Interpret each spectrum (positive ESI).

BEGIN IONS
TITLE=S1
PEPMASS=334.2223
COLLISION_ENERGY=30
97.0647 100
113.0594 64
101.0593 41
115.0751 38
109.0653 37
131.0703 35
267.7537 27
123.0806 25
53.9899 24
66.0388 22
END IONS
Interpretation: Likely formula C16H28O6 ([M+NH4]+, ion C16H32NO6+). The spectrum may be mixed. tR 4.2 min.
Annotated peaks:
  131.0703: C6H11O3+
  123.0806: C8H11O+
  115.0751: C6H11O2+
  113.0594: C6H9O2+
  109.0653: C7H9O+
  101.0593: C5H9O2+
  97.0647: C6H9O+

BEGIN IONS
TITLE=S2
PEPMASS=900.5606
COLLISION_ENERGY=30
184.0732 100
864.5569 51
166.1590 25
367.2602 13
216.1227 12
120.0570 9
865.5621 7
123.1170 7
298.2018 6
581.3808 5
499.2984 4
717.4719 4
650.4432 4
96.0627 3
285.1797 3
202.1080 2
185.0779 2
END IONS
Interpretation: Small ions: 166.1590 C11H20N+, 123.1170 C9H15+. The spectrum may be mixed. tR 4.1 min.

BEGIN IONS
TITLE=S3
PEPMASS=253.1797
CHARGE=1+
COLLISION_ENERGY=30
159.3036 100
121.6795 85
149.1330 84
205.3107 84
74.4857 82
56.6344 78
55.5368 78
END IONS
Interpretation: The ion is C15H25O3+. A better scan would help confirm this. Much of the strong signal is not assigned to this ion. The spectrum may be mixed. tR 4.2 min.

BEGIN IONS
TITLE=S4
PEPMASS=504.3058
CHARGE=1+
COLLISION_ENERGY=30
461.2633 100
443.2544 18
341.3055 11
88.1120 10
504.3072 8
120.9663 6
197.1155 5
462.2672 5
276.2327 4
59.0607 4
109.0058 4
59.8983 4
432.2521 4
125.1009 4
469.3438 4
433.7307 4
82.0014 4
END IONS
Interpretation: The ion is C23H48NNaO7P+. Likely class: Glycerophospholipids. A better scan would help confirm this. tR 4.1 min.
Annotated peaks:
  504.3072: precursor
  461.2633: C21H43NaO7P+ (loss of C2H5N)
  88.1120: C5H14N+

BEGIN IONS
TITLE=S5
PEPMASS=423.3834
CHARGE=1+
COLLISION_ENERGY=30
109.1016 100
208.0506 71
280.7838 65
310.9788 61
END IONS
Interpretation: Ion formula probably C27H51O3+. A better scan would help confirm this. tR 4.1 min.

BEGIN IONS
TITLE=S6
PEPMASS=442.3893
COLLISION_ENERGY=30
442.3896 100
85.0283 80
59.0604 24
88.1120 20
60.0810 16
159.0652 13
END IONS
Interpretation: Ion formula probably C26H52NO4+. tR 4.1 min.
Chance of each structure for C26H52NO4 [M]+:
  trimethyl-[(2R)-2-octanoyloxy-4-oxo-4-undecoxybutyl]azanium, CCCCCCCCCCCOC(=O)CC(C[N+](C)(C)C)OC(=O)CCCCCCC: 9%
  CCCCCCCCCCCCOC(=O)CC(C[N+](C)(C)C)OC(=O)CCCCCC: 4%
  something else: 87%
Annotated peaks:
  442.3896: precursor
  159.0652: C7H11O4+
  88.1120: C5H14N+
  85.0283: C4H5O2+
  60.0810: C3H10N+

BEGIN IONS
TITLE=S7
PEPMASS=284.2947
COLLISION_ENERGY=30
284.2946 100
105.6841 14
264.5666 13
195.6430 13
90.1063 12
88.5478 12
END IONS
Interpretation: Ion formula probably C18H38NO+. Possibly formed in the source. tR 4.1 min.

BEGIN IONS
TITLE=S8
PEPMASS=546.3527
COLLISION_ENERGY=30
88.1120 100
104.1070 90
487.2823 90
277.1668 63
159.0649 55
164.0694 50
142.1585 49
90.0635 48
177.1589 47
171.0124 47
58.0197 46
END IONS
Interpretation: Tentatively the lipid LPC 18:0 or its isomer PC O-18:0 (C26H54NO7P, [M+Na]+). The spectrum may be mixed. tR 4.1 min.
Annotated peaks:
  277.1668: C16H23NO3+•
  164.0694: C9H10NO2+
  159.0649: C7H11O4+
  142.1585: C9H20N+
  104.1070: C5H14NO+
  88.1120: C5H14N+

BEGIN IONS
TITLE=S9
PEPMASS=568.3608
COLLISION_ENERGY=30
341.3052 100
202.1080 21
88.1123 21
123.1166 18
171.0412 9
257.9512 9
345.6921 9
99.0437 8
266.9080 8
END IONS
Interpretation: Small ions: 123.1166 C9H15+, 99.0437 C5H7O2+, 88.1123 C5H14N+. tR 4.1 min.

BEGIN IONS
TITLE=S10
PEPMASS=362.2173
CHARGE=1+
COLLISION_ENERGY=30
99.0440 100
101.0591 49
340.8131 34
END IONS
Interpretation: Ion formula probably C17H32NO7+. A better scan would help confirm this. tR 4.1 min.
Chance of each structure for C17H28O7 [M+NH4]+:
  [6-oxo-6-(2-prop-2-enoyloxyethoxy)hexyl] 6-hydroxyhexanoate, C=CC(=O)OCCOC(=O)CCCCCOC(=O)CCCCCO: 39%
  something else: 61%
Annotated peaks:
  101.0591: C5H9O2+
  99.0440: C5H7O2+

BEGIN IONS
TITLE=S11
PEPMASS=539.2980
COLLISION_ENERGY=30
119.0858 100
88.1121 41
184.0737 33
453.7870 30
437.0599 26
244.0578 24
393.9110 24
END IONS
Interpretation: Small ions: 119.0858 C9H11+, 88.1121 C5H14N+. tR 4.1 min.

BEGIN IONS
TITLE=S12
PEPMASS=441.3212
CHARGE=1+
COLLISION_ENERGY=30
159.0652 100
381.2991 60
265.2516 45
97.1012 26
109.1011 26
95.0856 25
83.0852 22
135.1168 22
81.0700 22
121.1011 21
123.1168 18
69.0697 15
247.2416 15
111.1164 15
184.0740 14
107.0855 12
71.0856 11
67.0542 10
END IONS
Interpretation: Likely formula C25H44O6 ([M+H]+, ion C25H45O6+). tR 4.1 min.
Annotated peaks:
  381.2991: C23H41O4+ (loss of C2H4O2)
  265.2516: C18H33O+ (loss of C7H12O5)
  247.2416: C18H31+ (loss of C7H14O6)
  159.0652: C7H11O4+
  135.1168: C10H15+
  123.1168: C9H15+
  121.1011: C9H13+
  111.1164: C8H15+
  109.1011: C8H13+
  107.0855: C8H11+
  97.1012: C7H13+
  95.0856: C7H11+
  83.0852: C6H11+
  81.0700: C6H9+
  71.0856: C5H11+
  69.0697: C5H9+
  67.0542: C5H7+

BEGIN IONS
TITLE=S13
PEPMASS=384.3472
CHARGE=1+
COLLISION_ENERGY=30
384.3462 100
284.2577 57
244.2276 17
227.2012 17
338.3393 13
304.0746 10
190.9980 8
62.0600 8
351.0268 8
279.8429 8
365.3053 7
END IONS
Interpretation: Likely formula C23H45NO3 ([M+H]+, ion C23H46NO3+). tR 4.1 min.
Annotated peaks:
  384.3462: precursor
  284.2577: C17H34NO2+ (loss of C6H12O)
  244.2276: C14H30NO2+ (loss of C9H16O)
  62.0600: C2H8NO+

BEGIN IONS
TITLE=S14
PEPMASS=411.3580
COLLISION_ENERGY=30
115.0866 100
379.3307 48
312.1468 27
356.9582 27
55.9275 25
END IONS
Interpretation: Ion formula probably C24H47N2O3+. The spectrum may be mixed. tR 4.2 min.
Annotated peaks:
  379.3307: C23H43N2O2+ (loss of CH4O)
  115.0866: C5H11N2O+

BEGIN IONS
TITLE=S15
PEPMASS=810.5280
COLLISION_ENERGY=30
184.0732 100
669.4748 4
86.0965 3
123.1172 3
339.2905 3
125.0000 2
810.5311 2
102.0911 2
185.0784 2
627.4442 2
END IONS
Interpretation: Likely formula C44H76NO10P ([M+H]+, ion C44H77NO10P+). tR 4.2 min.
Chance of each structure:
  CCCCCCCCCCCCCCCC(=O)OCC(COP(=O)([O-])OCC[N+](C)(C)C)OC(=O)CCCC=CCC1C=CC(=O)C1=CC1OC1CCCCC as [M+H]+: 4%
  CCCCCC=CC=CC(=O)CCCCCCCC(=O)OC(COC(=O)CCCCCCCCc1oc(CCC)c(C)c1C)COP(=O)(O)OCC[N+](C)(C)C as [M+H]+: 3%
  CCC=CCC(O)C=CC=CCCCCCCCC(=O)OC(COC(=O)CCCCCCCCc1oc(CCC)c(C)c1C)COP(=O)(O)OCC[N+](C)(C)C as [M+H]+: 3%
  CCC=CCC(O)C=CC=CCCCCCCCC(=O)OCC(COP(=O)(O)OCC[N+](C)(C)C)OC(=O)CCCCCCCCc1oc(CCC)c(C)c1C as [M+H]+: 3%
  something else: 87%
Annotated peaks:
  810.5311: precursor
  184.0732: C5H15NO4P+

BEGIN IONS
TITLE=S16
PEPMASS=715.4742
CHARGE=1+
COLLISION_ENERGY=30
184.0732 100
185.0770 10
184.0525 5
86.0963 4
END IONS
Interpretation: Ion formula probably C38H69NO9P+. What was isolated is the M+1 isotope of that ion. tR 4.1 min.

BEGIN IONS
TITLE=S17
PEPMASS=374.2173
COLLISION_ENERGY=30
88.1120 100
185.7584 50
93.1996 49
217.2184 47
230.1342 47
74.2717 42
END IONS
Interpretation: Ion formula probably C18H32NO7+. This ion alone may not settle the call. The spectrum may be mixed. tR 4.2 min.

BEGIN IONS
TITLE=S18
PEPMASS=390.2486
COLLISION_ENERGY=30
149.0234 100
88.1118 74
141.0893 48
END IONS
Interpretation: Ion formula probably C19H36NO7+. A better scan would help confirm this. tR 4.2 min.
Annotated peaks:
  149.0234: C8H5O3+
  88.1118: C5H14N+

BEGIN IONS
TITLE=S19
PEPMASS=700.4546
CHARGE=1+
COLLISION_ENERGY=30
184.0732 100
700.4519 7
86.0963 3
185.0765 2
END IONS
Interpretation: Likely the lipid PS 31:2 (C37H68NO10P, [M+H-H2O]+). A better scan would help confirm this. tR 4.1 min.
Annotated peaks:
  700.4519: precursor
  184.0732: C5H15NO4P+

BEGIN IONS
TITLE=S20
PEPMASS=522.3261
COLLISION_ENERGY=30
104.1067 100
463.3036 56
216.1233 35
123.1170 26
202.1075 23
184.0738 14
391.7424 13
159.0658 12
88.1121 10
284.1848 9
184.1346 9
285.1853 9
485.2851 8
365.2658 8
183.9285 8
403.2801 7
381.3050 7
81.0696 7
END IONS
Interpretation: Small ions: 159.0658 C8H7N4+, 123.1170 C9H15+, 104.1067 C5H14NO+, 88.1121 C5H14N+, 81.0696 C6H9+. The spectrum may be mixed. tR 4.1 min.

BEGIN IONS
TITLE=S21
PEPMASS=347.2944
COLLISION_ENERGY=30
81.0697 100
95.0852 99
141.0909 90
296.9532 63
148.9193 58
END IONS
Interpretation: Ion formula probably C23H39O2+. tR 4.1 min.
Chance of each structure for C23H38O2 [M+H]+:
  CC(CC(=O)O)C1CCC2C3CCC4CCCCC4(C)C3CCC12C: 18%
  CC(=O)OCCC1CCC2C3CCC4CCCCC4(C)C3CCC12C: 4%
  something else: 78%
Annotated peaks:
  141.0909: C8H13O2+
  95.0852: C7H11+
  81.0697: C6H9+

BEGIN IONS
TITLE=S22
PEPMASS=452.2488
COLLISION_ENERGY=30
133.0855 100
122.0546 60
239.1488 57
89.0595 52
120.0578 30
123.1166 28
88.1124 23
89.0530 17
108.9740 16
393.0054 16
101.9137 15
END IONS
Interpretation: Small ions: 133.0855 C6H13O3+, 123.1166 C9H15+, 89.0595 C4H9O2+. The spectrum may be mixed. tR 4.2 min.

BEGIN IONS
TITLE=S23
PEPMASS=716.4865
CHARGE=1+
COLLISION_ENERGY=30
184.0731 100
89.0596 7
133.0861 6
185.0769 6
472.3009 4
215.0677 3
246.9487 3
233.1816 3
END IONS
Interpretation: Small ions: 133.0861 C6H13O3+, 89.0596 C4H9O2+. The spectrum may be mixed. tR 4.3 min.

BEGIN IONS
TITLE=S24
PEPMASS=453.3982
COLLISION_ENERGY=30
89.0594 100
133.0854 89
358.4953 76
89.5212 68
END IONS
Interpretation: Tentatively CCCCCCCCCCCCCCOCCOCCOCCOCCOCCO or a related isomer (C24H50O6, [M+NH4]+). What was isolated is the M+1 isotope of that ion. The spectrum may be mixed. tR 4.2 min.

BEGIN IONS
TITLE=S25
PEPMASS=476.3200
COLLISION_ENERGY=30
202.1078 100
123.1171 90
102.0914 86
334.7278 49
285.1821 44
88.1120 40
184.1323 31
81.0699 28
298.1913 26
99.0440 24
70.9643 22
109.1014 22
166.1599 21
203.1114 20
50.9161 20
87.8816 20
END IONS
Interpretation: Small ions: 123.1171 C9H15+, 109.1014 C8H13+, 102.0914 C5H12NO+, 99.0440 C5H7O2+, 88.1120 C5H14N+, 81.0699 C6H9+. The spectrum may be mixed. tR 4.1 min.

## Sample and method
Mass spectrometer: Thermo Orbitrap ID-X Tribrid
Study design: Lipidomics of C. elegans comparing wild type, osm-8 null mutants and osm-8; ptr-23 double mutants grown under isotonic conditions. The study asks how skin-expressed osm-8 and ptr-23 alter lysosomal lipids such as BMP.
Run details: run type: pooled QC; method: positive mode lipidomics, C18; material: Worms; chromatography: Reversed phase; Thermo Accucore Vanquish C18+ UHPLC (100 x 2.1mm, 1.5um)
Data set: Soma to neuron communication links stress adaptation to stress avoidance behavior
